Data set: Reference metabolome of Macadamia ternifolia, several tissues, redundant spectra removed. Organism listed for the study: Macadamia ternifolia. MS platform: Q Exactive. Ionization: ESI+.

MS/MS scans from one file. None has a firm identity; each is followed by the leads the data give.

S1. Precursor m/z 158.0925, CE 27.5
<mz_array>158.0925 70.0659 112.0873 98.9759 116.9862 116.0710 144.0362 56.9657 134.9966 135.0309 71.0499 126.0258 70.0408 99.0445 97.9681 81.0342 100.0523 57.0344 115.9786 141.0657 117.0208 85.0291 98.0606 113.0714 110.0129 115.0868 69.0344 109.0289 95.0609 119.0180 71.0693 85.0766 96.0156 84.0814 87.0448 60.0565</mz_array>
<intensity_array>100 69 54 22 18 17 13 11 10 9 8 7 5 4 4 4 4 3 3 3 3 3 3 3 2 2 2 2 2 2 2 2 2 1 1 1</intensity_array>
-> Ion C6H12N3O2+, likely [M+H]+ of C6H11N3O2; structure open.
Possible structures for C6H11N3O2 [M+H]+ (probability): NC1=NCCCC(C(=O)O)N1: 0.18; other: 0.82
Peak formulas, by exact mass: 57.0344 C3H5O+; 70.0659 C4H8N+ (loss of C2H4N2O2); 71.0499 C4H7O+ (loss of C2H5N3O); 81.0342 C5H5O+ (loss of CH7N3O); 85.0291 C4H5O2+ (loss of C2H7N3); 98.0606 C5H8NO+ (loss of CH4N2O); 99.0445 C5H7O2+ (loss of CH5N3); 112.0873 C5H10N3+ (loss of CH2O2); 113.0714 C5H9N2O+ (loss of CH3NO); 116.0710 C5H10NO2+ (loss of CH2N2); 141.0657 C6H9N2O2+ (loss of NH3); 158.0925 C6H12N3O2+ (precursor)

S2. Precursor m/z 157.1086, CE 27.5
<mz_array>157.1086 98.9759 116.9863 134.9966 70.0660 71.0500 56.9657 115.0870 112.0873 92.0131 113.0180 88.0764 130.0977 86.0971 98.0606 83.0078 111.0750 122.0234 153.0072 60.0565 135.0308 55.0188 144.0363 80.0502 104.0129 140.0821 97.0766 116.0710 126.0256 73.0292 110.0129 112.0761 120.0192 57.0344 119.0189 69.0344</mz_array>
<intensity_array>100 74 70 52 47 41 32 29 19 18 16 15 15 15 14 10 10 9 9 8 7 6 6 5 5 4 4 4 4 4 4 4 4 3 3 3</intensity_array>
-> Tentative composition C6H13N4O+. This spectrum alone may not be enough to confirm it.

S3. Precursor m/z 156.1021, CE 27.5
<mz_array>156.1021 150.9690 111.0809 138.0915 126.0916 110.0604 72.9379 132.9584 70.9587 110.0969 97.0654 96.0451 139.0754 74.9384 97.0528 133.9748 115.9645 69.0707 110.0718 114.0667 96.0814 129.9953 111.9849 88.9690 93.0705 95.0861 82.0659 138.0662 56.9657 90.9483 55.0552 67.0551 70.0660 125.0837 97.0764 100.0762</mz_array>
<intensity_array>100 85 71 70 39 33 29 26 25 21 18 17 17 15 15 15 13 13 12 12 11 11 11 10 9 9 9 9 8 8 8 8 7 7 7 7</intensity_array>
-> Ion C8H14NO2+, likely [M+H]+ of C8H13NO2; structure open.
Peak formulas, by exact mass: 55.0552 C4H7+; 67.0551 C5H7+ (loss of C3H7NO2); 69.0707 C5H9+ (loss of C3H5NO2); 70.0660 C4H8N+ (loss of C4H6O2); 82.0659 C5H8N+ (loss of C3H6O2); 93.0705 C7H9+ (loss of CH5NO2); 95.0861 C7H11+ (loss of CH3NO2); 96.0451 C5H6NO+ (loss of C3H8O); 96.0814 C6H10N+ (loss of C2H4O2); 97.0654 C6H9O+ (loss of C2H5NO); 100.0762 C5H10NO+ (loss of C3H4O); 110.0604 C6H8NO+ (loss of C2H6O); 110.0969 C7H12N+ (loss of CH2O2); 111.0809 C7H11O+ (loss of CH3NO); 126.0916 C7H12NO+ (loss of CH2O); 138.0915 C8H12NO+ (loss of H2O); 139.0754 C8H11O2+ (loss of NH3); 156.1021 C8H14NO2+ (precursor)

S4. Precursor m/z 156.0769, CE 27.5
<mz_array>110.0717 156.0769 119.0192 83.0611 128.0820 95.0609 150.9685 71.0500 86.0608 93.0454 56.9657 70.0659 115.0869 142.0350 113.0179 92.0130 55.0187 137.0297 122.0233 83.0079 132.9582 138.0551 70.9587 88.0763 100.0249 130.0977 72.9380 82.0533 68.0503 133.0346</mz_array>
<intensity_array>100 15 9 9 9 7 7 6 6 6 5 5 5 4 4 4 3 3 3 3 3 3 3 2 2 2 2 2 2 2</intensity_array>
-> [M+H]+ of C6H9N3O2; best candidate, uncertain: histidine, NC(Cc1c[nH]cn1)C(=O)O.
Possible structures for C6H9N3O2 [M+H]+ (probability): histidine, NC(Cc1c[nH]cn1)C(=O)O: 0.54; [2-amino-2-(1H-imidazol-5-yl)ethyl] formate, NC(COC=O)c1cnc[nH]1: 0.07; other: 0.39
Peak formulas, by exact mass: 70.0659 C4H8N+ (loss of C2H2N2O2); 71.0500 C4H7O+ (loss of C2H3N3O); 83.0611 C4H7N2+ (loss of C2H3NO2); 86.0608 C4H8NO+ (loss of C2H2N2O); 93.0454 C5H5N2+ (loss of CH5NO2); 95.0609 C5H7N2+ (loss of CH3NO2); 110.0717 C5H8N3+ (loss of CH2O2); 128.0820 C5H10N3O+ (loss of CO); 156.0769 C6H10N3O2+ (precursor)

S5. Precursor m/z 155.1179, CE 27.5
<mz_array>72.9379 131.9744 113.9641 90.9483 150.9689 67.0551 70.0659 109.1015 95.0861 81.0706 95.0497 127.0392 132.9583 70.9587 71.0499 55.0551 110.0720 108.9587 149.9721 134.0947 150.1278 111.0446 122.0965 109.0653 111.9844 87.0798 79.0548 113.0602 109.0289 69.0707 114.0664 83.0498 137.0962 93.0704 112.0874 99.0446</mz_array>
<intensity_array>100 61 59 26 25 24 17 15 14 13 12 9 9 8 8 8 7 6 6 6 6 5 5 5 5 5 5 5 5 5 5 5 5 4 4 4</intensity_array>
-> Tentative composition C8H15N2O+. This spectrum alone may not be enough to confirm it. Some main peaks are unassigned, so the spectrum may be mixed.

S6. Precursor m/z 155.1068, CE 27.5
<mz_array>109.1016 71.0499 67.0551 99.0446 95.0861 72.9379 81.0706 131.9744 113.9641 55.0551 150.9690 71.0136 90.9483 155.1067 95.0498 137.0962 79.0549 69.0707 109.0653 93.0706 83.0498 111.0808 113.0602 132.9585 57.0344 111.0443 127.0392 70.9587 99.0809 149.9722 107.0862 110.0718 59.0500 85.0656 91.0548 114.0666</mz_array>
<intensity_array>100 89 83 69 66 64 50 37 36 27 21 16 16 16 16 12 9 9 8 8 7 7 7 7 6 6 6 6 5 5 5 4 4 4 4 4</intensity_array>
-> Ion C9H15O2+, likely [M+H]+ of C9H14O2; structure open.
Possible structures for C9H14O2 [M+H]+ (probability): 5-pent-1-enyloxolan-2-one, CCCC=CC1CCC(=O)O1: 0.20; other: 0.80
Peak formulas, by exact mass: 55.0551 C4H7+; 57.0344 C3H5O+ (loss of C6H10O); 59.0500 C3H7O+ (loss of C6H8O); 67.0551 C5H7+ (loss of C4H8O2); 69.0707 C5H9+ (loss of C4H6O2); 71.0136 C3H3O2+ (loss of C6H12); 71.0499 C4H7O+ (loss of C5H8O); 79.0549 C6H7+ (loss of C3H8O2); 81.0706 C6H9+ (loss of C3H6O2); 83.0498 C5H7O+ (loss of C4H8O); 85.0656 C5H9O+ (loss of C4H6O); 91.0548 C7H7+ (loss of C2H8O2); 93.0706 C7H9+ (loss of C2H6O2); 95.0498 C6H7O+ (loss of C3H8O); 95.0861 C7H11+ (loss of C2H4O2); 99.0446 C5H7O2+ (loss of C4H8); 99.0809 C6H11O+ (loss of C3H4O); 107.0862 C8H11+ (loss of CH4O2); 109.0653 C7H9O+ (loss of C2H6O); 109.1016 C8H13+ (loss of CH2O2); 111.0443 C6H7O2+ (loss of C3H8); 111.0808 C7H11O+ (loss of C2H4O); 113.0602 C6H9O2+ (loss of C3H6); 137.0962 C9H13O+ (loss of H2O); 155.1067 C9H15O2+ (precursor)

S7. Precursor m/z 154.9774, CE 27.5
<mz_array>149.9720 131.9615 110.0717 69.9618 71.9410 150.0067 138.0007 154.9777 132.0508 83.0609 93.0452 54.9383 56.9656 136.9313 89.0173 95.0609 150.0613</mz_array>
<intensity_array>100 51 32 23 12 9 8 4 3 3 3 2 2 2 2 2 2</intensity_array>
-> Reads as inorganic or metal-containing ion.

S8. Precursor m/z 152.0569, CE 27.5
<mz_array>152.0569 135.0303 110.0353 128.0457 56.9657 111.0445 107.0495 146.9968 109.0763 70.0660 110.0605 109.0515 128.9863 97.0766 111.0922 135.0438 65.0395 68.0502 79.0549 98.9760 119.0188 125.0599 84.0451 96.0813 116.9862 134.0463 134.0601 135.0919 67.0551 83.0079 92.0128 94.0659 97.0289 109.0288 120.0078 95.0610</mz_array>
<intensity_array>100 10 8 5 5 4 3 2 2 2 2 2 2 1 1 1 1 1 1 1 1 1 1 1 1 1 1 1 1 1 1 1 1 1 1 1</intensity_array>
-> Ion formula C5H6N5O+; adduct and structure open.

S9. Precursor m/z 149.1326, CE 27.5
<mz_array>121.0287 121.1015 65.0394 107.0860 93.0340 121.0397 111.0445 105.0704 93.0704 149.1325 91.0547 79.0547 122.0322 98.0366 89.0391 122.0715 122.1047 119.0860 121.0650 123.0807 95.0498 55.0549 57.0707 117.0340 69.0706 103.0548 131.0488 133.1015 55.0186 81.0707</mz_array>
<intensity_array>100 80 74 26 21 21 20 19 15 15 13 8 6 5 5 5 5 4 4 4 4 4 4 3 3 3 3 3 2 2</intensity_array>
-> Ion formula C11H17+; adduct and structure open.
Peak formulas, by exact mass: 65.0394 C5H5+ (loss of C6H12); 79.0547 C6H7+ (loss of C5H10); 91.0547 C7H7+ (loss of C4H10); 93.0704 C7H9+ (loss of C4H8); 105.0704 C8H9+ (loss of C3H8); 107.0860 C8H11+ (loss of C3H6); 119.0860 C9H11+ (loss of C2H6); 121.1015 C9H13+ (loss of C2H4); 149.1325 C11H17+ (precursor)

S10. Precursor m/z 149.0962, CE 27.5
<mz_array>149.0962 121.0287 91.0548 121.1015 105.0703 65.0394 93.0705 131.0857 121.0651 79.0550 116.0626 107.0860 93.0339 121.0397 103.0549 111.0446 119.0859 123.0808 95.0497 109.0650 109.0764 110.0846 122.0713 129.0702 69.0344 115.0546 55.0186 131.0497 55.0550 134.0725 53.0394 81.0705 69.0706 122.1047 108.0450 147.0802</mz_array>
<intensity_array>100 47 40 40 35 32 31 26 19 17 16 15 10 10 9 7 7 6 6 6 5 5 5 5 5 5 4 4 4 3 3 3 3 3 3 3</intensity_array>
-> Ion formula C10H13O+; adduct and structure open.
Peak formulas, by exact mass: 53.0394 C4H5+ (loss of C6H8O); 55.0186 C3H3O+ (loss of C7H10); 55.0550 C4H7+ (loss of C6H6O); 65.0394 C5H5+ (loss of C5H8O); 69.0344 C4H5O+ (loss of C6H8); 69.0706 C5H9+ (loss of C5H4O); 79.0550 C6H7+ (loss of C4H6O); 81.0705 C6H9+ (loss of C4H4O); 91.0548 C7H7+ (loss of C3H6O); 93.0339 C6H5O+ (loss of C4H8); 93.0705 C7H9+ (loss of C3H4O); 95.0497 C6H7O+ (loss of C4H6); 103.0549 C8H7+ (loss of C2H6O); 105.0703 C8H9+ (loss of C2H4O); 107.0860 C8H11+ (loss of C2H2O); 109.0650 C7H9O+ (loss of C3H4); 115.0546 C9H7+ (loss of CH6O); 116.0626 C9H8+•; 119.0859 C9H11+ (loss of CH2O); 121.0651 C8H9O+ (loss of C2H4); 121.1015 C9H13+ (loss of CO); 123.0808 C8H11O+ (loss of C2H2); 131.0857 C10H11+ (loss of H2O); 149.0962 C10H13O+ (precursor)

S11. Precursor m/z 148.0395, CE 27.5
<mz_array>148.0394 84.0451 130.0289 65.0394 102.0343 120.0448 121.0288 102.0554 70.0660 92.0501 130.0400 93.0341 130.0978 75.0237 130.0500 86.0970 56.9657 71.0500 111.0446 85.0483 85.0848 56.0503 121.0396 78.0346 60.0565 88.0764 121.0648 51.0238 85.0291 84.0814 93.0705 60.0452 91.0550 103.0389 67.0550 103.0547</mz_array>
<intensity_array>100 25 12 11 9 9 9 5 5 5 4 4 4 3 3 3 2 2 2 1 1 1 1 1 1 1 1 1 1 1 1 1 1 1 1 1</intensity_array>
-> Ion formula C8H6NO2+; adduct and structure open.
Possible structures for C8H5NO2 [M+H]+ (probability): 7-hydroxyisoindol-1-one, O=C1N=Cc2cccc(O)c21: 0.10; Phthalimide, O=C1N=C(O)c2ccccc21: 0.04; other: 0.86
Peak formulas, by exact mass: 65.0394 C5H5+ (loss of C3HNO2); 78.0346 C5H4N+ (loss of C3H2O2); 92.0501 C6H6N+ (loss of C2O2); 93.0341 C6H5O+ (loss of C2HNO); 102.0343 C7H4N+ (loss of CH2O2); 120.0448 C7H6NO+ (loss of CO); 121.0288 C7H5O2+ (loss of HCN); 148.0394 C8H6NO2+ (precursor)

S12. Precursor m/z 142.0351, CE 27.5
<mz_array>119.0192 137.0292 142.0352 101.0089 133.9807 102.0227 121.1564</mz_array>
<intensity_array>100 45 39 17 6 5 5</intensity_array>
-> Probably not a sample metabolite as such: magnesium adduct ion, MgC4H8NO3+.

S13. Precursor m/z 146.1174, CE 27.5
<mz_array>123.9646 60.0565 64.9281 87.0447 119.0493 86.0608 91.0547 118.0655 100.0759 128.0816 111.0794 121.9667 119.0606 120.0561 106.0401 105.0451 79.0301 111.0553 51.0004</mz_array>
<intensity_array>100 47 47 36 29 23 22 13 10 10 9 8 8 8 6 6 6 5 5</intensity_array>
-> Ion formula C7H16NO2+; adduct and structure open. Some main peaks are unassigned, so the spectrum may be mixed.

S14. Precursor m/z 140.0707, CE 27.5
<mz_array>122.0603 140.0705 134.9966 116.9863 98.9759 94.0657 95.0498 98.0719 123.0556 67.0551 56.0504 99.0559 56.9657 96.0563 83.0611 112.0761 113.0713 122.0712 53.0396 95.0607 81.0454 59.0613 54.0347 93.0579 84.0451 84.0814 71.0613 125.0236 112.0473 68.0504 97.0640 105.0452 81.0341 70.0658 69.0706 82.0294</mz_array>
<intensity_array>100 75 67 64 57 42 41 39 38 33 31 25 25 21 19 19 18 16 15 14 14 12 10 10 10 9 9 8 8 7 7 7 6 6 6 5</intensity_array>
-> Ion C7H10NO2+, likely [M+H]+ of C7H9NO2; structure open.

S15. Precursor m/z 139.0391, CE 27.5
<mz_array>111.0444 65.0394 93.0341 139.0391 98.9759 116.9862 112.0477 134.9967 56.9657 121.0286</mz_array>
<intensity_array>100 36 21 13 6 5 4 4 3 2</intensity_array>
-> [M+H]+ of C7H6O3; best candidate, uncertain: 3,4-Dihydroxybenzaldehyde, O=Cc1ccc(O)c(O)c1.
Possible structures for C7H6O3 [M+H]+ (probability): 3,4-Dihydroxybenzaldehyde, O=Cc1ccc(O)c(O)c1: 0.58; 2,3-Dihydroxybenzaldehyde, O=Cc1cccc(O)c1O: 0.06; 2,5-Dihydroxybenzaldehyde, O=Cc1cc(O)ccc1O: 0.04; other: 0.32
Peak formulas, by exact mass: 65.0394 C5H5+ (loss of C2H2O3); 93.0341 C6H5O+ (loss of CH2O2); 111.0444 C6H7O2+ (loss of CO); 139.0391 C7H7O3+ (precursor)

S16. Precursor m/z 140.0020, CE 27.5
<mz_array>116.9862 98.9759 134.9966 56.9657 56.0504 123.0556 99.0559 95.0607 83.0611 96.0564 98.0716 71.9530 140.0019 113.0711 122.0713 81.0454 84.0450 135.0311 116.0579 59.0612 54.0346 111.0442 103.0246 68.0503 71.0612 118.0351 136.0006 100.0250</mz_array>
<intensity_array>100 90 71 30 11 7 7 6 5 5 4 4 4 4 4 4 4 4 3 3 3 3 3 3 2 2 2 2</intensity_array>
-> Reads as inorganic or metal-containing ion.
